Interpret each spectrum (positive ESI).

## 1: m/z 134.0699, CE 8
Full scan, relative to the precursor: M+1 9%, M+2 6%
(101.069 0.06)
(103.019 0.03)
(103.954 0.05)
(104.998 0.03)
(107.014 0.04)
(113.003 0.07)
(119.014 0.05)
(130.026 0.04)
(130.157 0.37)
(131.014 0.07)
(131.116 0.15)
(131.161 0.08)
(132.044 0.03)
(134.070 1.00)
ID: Unassigned. tR 1086 s.

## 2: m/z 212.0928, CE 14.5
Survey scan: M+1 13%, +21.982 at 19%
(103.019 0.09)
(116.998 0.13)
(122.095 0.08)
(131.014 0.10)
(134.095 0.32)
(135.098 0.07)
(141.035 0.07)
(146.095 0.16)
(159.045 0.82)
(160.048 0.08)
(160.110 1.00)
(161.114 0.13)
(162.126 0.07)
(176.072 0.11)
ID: Neutral losses: 2 H2O to 176.072. Low-mass fragments fit 146.095 C10H12N+, 134.095 C9H12N+, 122.095 C8H12N+. tR 1094 s.

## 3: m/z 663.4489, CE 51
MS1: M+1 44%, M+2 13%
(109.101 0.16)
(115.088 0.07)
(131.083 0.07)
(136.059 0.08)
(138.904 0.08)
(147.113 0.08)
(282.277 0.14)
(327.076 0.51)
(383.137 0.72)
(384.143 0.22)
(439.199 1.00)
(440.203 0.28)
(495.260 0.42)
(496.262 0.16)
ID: [M+H]+ of C42H63O4P; probably Tris(2,4-di-tert-butylphenyl)phosphate, CC(C)(C)c1ccc(OP(=O)(Oc2ccc(C(C)(C)C)cc2C(C)(C)C)Oc2ccc(C(C)(C)C)cc2C(C)(C)C)c(C(C)(C)C)c1 or a near isomer. tR 1098 s.
Peak formulas, by exact mass: 109.101: C8H13+; 327.076: C18H16O4P+; 383.137: C22H24O4P+; 439.199: C26H32O4P+; 495.260: C30H40O4P+
Chance of each structure for C42H63O4P [M+H]+: 0.39 Tris(2,4-di-tert-butylphenyl)phosphate, CC(C)(C)c1ccc(OP(=O)(Oc2ccc(C(C)(C)C)cc2C(C)(C)C)Oc2ccc(C(C)(C)C)cc2C(C)(C)C)c(C(C)(C)C)c1; 0.61 other

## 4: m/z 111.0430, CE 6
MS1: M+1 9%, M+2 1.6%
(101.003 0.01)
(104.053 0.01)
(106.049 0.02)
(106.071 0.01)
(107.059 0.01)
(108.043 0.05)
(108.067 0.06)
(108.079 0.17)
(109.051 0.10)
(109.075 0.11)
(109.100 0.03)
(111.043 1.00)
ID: Unassigned. tR 1083 s.

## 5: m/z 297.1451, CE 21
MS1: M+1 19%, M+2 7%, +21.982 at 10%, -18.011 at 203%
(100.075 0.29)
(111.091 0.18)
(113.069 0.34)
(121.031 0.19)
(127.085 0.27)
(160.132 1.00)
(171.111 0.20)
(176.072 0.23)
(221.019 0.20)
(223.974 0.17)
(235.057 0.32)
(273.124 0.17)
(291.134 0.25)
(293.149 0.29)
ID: Low-mass fragments fit 113.069 C5H9N2O+, 111.091 C6H11N2+. tR 1095 s.

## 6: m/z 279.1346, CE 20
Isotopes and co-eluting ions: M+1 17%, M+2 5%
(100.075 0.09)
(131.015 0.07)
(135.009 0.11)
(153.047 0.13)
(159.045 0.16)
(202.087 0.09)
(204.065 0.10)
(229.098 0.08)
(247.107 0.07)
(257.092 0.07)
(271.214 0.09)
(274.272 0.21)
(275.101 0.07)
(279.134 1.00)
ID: Neutral losses: CH4O to 247.107. tR 1092 s.

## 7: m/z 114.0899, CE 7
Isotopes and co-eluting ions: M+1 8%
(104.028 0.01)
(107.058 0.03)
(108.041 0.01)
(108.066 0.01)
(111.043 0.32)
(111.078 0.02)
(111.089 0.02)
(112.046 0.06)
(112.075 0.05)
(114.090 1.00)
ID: Tentative composition C6H12NO+. May be an in-source fragment. tR 1071 s.

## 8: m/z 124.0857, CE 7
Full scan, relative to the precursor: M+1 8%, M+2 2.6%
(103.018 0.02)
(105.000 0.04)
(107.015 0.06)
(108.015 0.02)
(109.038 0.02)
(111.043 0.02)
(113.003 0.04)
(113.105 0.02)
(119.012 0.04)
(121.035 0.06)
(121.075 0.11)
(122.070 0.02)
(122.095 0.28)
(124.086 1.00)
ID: No confident match or formula. tR 1077 s.

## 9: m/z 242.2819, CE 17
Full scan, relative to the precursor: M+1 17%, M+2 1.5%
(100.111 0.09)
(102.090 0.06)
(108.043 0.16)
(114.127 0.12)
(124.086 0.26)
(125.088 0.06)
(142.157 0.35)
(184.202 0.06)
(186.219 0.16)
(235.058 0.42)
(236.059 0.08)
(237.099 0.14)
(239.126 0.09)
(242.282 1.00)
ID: Tentative composition C16H36N+. tR 1106 s.

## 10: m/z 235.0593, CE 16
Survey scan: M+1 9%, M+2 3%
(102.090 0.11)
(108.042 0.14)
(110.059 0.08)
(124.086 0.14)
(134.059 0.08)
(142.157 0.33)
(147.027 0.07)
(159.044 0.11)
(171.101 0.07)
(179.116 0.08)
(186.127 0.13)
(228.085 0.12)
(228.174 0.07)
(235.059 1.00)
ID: Unassigned. tR 1062 s.

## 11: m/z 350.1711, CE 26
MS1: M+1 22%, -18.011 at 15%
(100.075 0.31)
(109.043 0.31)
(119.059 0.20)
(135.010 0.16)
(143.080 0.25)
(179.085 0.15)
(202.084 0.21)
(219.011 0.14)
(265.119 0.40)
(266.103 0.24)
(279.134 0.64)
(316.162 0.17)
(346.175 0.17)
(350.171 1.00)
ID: Low-mass fragments fit 143.080 C6H11N2O2+, 119.059 C7H7N2+. Candidate ion formulas, none certain: C14H28N3O5S+ 0.15. tR 1083 s.

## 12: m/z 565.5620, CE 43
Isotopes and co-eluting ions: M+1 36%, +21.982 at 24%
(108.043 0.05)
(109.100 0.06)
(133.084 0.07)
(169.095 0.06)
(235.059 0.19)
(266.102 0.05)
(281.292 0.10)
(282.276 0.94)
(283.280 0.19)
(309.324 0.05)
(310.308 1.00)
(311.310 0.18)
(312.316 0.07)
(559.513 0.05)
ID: [M+H]+ of C36H72N2O2; a weak lead is N-[2-(hexadecanoylamino)ethyl]octadecanamide, CCCCCCCCCCCCCCCCCC(=O)NCCNC(=O)CCCCCCCCCCCCCCC or something close to it. Likely class: Fatty Acyls. tR 1100 s.
Peak formulas, by exact mass: 108.043: C6H6NO+; 109.100: C8H13+; 281.292: C18H37N2+; 282.276: C18H36NO+; 309.324: C20H41N2+; 310.308: C20H40NO+
Chance of each structure for C36H72N2O2 [M+H]+: 0.65 N-[2-(hexadecanoylamino)ethyl]octadecanamide, CCCCCCCCCCCCCCCCCC(=O)NCCNC(=O)CCCCCCCCCCCCCCC; 0.35 other

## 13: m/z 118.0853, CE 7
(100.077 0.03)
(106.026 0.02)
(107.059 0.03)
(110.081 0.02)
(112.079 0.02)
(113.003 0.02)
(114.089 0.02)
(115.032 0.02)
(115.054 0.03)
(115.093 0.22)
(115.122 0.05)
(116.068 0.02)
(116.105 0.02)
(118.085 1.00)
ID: Composition C5H12NO2+; not identified further. A better scan would help confirm this. tR 1060 s.

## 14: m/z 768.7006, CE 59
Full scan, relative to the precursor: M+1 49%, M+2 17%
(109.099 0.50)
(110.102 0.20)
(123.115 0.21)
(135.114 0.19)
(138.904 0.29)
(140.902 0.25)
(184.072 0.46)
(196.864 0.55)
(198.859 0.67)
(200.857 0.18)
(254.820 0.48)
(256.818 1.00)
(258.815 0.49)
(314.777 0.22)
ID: Low-mass fragments fit 123.115 C9H15+. tR 1060 s.

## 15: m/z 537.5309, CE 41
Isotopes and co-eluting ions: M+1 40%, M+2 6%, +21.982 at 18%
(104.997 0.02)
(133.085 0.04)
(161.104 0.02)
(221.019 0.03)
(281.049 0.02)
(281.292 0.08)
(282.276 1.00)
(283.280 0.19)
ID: [M+H]+ of C34H68N2O2; a weak lead is N-[2-(hexadecanoylamino)ethyl]hexadecanamide, CCCCCCCCCCCCCCCC(=O)NCCNC(=O)CCCCCCCCCCCCCCC or something close to it. A better scan would help confirm this. tR 1080 s.
Peak formulas, by exact mass: 281.292: C18H37N2+; 282.276: C18H36NO+
Chance of each structure for C34H68N2O2 [M+H]+: 0.62 N-[2-(hexadecanoylamino)ethyl]hexadecanamide, CCCCCCCCCCCCCCCC(=O)NCCNC(=O)CCCCCCCCCCCCCCC; 0.38 other

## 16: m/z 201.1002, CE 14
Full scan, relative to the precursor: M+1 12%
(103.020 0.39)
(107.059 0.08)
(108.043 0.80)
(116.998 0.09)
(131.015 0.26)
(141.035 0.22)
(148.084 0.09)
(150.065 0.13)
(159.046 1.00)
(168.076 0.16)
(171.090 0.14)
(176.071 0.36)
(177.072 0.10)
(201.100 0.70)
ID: Tentative composition C12H13N2O+. The call may need more than this one scan. tR 1103 s.

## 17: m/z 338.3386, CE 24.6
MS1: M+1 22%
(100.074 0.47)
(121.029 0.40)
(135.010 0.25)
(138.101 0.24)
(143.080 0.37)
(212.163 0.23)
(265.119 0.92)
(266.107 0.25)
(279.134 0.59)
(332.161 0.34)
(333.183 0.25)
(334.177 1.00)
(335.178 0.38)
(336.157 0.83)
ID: Tentative composition C22H44NO+. A better scan would help confirm this. Some main peaks are unassigned, so the spectrum may be mixed. tR 1093 s.

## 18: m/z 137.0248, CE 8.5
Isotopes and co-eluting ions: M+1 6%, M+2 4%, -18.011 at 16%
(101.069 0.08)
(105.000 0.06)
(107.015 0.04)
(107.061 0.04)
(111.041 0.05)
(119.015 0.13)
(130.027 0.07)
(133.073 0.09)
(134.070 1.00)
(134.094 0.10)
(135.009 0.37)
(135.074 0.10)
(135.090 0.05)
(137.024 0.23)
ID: Tentative composition C4H9O3S+. A better scan would help confirm this. Some main peaks are unassigned, so the spectrum may be mixed. tR 1085 s.

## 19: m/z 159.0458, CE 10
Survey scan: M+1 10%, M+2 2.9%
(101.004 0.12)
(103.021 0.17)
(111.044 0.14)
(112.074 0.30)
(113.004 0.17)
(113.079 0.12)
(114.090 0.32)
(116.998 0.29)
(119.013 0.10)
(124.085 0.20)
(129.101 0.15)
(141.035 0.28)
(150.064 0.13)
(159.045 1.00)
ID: Neutral losses: H2O to 141.035, C3H6 to 116.998, C2H6O to 113.004, CH4S to 111.044. Low-mass fragments fit 111.044 C6H7O2+. tR 1097 s.

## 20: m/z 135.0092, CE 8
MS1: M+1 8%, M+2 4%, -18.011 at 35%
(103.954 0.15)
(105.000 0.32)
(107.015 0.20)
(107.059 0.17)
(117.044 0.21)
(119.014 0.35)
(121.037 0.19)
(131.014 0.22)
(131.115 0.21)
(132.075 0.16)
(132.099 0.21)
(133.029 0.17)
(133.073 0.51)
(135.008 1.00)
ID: Neutral losses: CO to 107.015. tR 1086 s.

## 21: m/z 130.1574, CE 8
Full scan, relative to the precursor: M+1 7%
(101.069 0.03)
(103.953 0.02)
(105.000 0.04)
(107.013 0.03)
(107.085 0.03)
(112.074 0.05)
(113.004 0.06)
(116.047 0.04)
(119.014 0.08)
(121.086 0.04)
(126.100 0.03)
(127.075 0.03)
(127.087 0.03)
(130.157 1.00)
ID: Not annotated. tR 1092 s.

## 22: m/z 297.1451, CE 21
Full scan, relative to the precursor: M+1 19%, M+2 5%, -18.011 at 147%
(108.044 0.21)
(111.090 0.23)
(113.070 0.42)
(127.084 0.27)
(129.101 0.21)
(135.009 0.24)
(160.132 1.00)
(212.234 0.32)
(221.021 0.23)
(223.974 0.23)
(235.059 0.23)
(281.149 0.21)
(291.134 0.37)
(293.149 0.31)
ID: Low-mass fragments fit 113.070 C5H9N2O+, 111.090 C6H11N2+, 108.044 C6H6NO+. tR 1068 s.

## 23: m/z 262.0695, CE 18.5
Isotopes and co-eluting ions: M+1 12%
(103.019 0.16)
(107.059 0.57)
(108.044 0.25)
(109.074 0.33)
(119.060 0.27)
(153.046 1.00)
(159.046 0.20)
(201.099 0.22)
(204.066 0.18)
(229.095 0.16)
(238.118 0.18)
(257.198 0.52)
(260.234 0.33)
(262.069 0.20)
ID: Low-mass fragments fit 109.074 C6H9N2+, 108.044 C6H6NO+, 107.059 C6H7N2+. tR 1084 s.

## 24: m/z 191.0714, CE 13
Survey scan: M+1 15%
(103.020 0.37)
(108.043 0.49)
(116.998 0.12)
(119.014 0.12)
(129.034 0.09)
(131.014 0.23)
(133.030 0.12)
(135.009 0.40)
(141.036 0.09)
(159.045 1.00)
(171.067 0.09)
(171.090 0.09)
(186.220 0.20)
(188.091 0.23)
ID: Likely iron adduct ion: FeC7H19O2+. tR 1085 s.

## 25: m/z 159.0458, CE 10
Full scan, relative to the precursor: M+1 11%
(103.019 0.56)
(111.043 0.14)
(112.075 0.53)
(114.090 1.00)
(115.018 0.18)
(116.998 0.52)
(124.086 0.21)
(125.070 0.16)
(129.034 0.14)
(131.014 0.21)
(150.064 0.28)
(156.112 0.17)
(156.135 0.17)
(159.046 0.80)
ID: Neutral losses: C2H4 to 131.014, CH2O to 129.034, C3H6 to 116.998, CH4S to 111.043. tR 1066 s.

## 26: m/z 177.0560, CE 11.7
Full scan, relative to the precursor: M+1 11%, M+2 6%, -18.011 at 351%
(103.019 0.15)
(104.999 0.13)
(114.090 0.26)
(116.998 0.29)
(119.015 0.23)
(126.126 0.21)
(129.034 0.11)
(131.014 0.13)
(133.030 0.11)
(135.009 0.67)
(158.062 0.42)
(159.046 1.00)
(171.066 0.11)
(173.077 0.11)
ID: Likely aluminium adduct ion: AlC5H12NO4+. A better scan would help confirm this. tR 1094 s.

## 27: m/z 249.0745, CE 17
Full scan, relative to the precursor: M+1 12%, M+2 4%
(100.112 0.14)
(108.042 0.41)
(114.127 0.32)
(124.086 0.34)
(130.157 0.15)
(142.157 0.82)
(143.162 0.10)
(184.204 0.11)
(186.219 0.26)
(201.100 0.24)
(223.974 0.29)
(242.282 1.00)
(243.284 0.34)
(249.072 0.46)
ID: Low-mass fragments fit 100.112 C6H14N+. tR 1063 s.

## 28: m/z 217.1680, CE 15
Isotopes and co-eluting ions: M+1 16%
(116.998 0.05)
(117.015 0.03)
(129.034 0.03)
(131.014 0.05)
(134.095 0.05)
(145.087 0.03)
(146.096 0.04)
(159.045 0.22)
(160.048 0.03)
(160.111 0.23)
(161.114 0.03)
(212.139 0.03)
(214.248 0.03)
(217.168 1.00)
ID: Low-mass fragments fit 160.111 C11H14N+, 146.096 C10H12N+, 134.095 C9H12N+. tR 1079 s.

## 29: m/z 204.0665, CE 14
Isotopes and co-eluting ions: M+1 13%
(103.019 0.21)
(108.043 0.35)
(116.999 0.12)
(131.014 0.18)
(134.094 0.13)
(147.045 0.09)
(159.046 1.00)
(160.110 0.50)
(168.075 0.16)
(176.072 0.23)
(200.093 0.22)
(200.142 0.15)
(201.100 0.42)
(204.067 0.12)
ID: Neutral losses: CO to 176.072, CH3NO to 159.046. tR 1102 s.

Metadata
Sample origin: Homo sapiens
Mass spectrometer: Agilent 6550 QTOF
Sample metadata: method: HILIC positive mode; clinical group: unexplained infertility; material: follicular fluid; sample source: Follicular fluid; fertility status: UI
Title: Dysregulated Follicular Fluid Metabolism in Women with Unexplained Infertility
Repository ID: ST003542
